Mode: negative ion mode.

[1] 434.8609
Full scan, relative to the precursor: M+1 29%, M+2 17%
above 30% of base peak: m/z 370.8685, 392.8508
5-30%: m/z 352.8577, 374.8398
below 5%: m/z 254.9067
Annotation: Reads as inorganic or metal-containing ion. RT = 4.0 min Collision energy 30.

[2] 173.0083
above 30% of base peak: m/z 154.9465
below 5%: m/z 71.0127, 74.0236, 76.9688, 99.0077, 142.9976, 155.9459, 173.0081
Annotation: Ion formula probably C6H5O6-. This spectrum alone may not be enough to confirm it. Much of the strong signal is not assigned to this ion. The spectrum may be mixed. RT = 3.9 min Collision energy 30.

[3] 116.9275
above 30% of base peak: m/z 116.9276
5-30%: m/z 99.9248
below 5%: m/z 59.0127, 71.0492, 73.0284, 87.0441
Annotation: Formula: undetermined. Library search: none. The spectrum may be mixed. RT = 4.0 min Collision energy 30.

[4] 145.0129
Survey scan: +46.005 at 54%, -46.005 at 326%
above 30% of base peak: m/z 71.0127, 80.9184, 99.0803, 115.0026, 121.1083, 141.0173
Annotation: Ion formula probably C5H5O5-. RT = 3.9 min Collision energy 30.

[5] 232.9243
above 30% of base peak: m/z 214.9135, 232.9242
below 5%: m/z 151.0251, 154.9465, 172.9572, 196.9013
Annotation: Reads as inorganic or metal-containing ion. RT = 3.9 min Collision energy 30.

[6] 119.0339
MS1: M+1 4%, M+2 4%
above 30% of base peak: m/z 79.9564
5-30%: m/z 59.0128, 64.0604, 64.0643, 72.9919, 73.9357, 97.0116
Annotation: Mass differences fit C2H6O to 72.9919, C2H4O2 to 59.0128. Formula: undetermined. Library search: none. RT = 4.0 min Collision energy 30.

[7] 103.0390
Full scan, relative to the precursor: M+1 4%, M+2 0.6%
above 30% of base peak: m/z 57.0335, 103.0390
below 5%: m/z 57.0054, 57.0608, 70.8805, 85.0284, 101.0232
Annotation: Mass differences fit CH2O2 to 57.0335. Formula: undetermined. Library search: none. RT = 4.0 min Collision energy 30.

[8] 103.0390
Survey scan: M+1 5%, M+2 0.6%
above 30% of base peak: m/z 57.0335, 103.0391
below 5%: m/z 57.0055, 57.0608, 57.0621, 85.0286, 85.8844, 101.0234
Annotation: Mass differences fit CH2O2 to 57.0335. Formula: undetermined. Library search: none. RT = 4.0 min Collision energy 30.

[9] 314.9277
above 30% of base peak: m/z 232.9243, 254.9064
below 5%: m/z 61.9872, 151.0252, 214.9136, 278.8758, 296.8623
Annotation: Reads as inorganic or metal-containing ion. RT = 4.0 min Collision energy 30.

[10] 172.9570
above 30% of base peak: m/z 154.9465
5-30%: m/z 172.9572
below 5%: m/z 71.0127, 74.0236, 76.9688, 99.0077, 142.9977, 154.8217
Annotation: Reads as inorganic or metal-containing ion. RT = 4.0 min Collision energy 30.

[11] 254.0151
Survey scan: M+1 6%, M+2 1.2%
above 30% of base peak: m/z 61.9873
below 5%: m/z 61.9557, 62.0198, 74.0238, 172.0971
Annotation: Formula candidates: C7H12NO5S2- (80% of fragment height). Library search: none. RT = 4.0 min Collision energy 30.

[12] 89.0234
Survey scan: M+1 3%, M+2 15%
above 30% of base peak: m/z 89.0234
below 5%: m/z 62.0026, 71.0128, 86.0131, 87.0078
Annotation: C3H5O3-; most likely C3H6O3 as [M-H]-. No structure assigned. RT = 4.0 min Collision energy 30.

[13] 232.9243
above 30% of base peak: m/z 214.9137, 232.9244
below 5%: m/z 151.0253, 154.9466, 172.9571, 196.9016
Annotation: Reads as inorganic or metal-containing ion. RT = 4.0 min Collision energy 30.

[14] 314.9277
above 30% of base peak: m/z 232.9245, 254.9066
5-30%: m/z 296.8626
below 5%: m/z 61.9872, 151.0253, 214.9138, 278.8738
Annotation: Reads as inorganic or metal-containing ion. RT = 3.9 min Collision energy 30.

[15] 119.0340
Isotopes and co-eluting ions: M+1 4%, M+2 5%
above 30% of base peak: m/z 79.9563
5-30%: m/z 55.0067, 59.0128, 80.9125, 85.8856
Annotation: Mass differences fit C2H4O2 to 59.0128. Formula: undetermined. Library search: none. RT = 3.9 min Collision energy 30.

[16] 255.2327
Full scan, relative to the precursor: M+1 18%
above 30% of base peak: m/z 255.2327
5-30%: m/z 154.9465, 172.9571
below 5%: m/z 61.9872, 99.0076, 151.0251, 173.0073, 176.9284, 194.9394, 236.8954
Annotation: Composition C16H31O2-; not identified further. A better scan would help confirm this. RT = 4.0 min Collision energy 30.

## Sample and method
Sample origin: Mus musculus
Acquired on: Thermo Q Exactive HF-X Orbitrap
Method: HILIC negative mode
Treatment: fasting 18 h
Genotype: hepatic Pptc7 knockout
Material: Liver
Extract: acetonitrile/methanol/water 4/4/2
Sample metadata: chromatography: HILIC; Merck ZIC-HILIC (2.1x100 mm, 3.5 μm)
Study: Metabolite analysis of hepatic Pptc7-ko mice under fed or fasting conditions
